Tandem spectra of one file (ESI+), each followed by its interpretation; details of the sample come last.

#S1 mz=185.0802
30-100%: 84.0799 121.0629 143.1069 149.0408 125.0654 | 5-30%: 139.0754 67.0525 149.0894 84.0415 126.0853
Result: Mass differences fit CH2O2 to 139.0754. No formula scored well. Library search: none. Observed at 19 s.

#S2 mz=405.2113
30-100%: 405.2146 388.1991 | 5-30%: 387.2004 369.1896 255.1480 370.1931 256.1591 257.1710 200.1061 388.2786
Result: Mass differences fit H2O to 387.2004, 2 H2O to 369.1896. No formula scored well. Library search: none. Observed at 19 s.

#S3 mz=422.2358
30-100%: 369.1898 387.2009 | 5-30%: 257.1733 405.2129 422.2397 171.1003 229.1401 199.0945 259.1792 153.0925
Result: Mass differences fit H2O + NH3 to 387.2009. No formula scored well. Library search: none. Observed at 20 s.

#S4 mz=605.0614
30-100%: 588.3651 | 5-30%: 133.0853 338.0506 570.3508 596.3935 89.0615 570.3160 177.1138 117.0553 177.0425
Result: Small ions: 117.0553 C5H9O3+. No formula scored well. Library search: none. Observed at 21 s.

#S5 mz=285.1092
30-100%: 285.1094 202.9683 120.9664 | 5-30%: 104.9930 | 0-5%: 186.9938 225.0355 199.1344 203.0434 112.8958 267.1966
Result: The ion is C12H22KO5+. Another ion of the same compound would help confirm this. Observed at 25 s.

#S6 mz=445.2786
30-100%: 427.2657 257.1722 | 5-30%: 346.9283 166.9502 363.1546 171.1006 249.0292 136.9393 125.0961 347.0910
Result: Ranked ion formulas (unconfirmed): C22H38N4NaO4+, score 0.58. The first would be C22H38N4O4 as [M+Na]+. Assuming C22H38N4NaO4+: fragment formulas: 427.2657 C22H36N4NaO3+, 171.1006 C9H15O3+, 125.0961 C8H13O+. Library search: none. Observed at 25 s.

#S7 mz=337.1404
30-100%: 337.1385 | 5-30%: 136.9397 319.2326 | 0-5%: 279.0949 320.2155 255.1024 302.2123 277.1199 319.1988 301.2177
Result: Mass differences fit C2H4O2 to 277.1199. No formula scored well. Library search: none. Observed at 30 s.

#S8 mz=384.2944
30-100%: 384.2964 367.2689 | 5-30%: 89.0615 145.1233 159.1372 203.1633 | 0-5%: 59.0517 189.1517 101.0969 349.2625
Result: Mass differences fit NH3 to 367.2689. Small ions: 101.0969 C6H13O+. No formula scored well. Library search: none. Observed at 32 s.

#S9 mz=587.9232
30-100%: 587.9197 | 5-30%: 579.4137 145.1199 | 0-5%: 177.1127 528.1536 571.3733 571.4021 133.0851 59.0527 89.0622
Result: No formula scored well. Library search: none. Observed at 41 s.

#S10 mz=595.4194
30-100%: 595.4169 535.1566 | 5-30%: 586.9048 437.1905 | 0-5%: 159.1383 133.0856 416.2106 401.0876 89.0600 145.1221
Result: Small ions: 159.1383 C9H19O2+, 89.0600 C4H9O2+. No formula scored well. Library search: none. Observed at 41 s.

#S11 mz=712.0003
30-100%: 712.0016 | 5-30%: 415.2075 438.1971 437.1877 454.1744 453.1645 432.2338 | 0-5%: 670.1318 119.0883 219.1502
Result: No formula scored well. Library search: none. Observed at 42 s.

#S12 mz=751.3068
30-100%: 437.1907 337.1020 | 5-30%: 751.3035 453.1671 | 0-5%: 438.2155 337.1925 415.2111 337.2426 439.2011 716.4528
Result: Ranked ion formulas (unconfirmed): C40H51N2O8S2+, score 0.20. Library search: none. Observed at 44 s.

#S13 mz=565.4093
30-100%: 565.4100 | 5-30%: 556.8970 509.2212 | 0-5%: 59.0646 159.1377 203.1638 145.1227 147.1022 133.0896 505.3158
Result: Small ions: 147.1022 C7H15O3+, 145.1227 C8H17O2+. No formula scored well. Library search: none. Observed at 54 s.

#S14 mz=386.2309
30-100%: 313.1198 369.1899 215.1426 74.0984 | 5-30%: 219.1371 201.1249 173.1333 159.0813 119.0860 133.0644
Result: Small ions: 173.1333 C13H17+, 119.0860 C9H11+. No formula scored well. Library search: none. Observed at 64 s.

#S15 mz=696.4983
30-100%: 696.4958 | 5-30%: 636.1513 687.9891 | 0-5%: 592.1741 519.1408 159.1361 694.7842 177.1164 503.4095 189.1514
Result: No formula scored well. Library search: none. Observed at 75 s.

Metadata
Sample origin: Homo sapiens
Sample metadata: method: positive mode; material: postmortem serum; clinical group: Sudden Infant Death Syndrome
Project: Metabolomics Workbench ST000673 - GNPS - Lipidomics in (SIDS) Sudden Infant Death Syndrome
Tags: Metabolomics Workbench, ST000673, MS analysis
Repository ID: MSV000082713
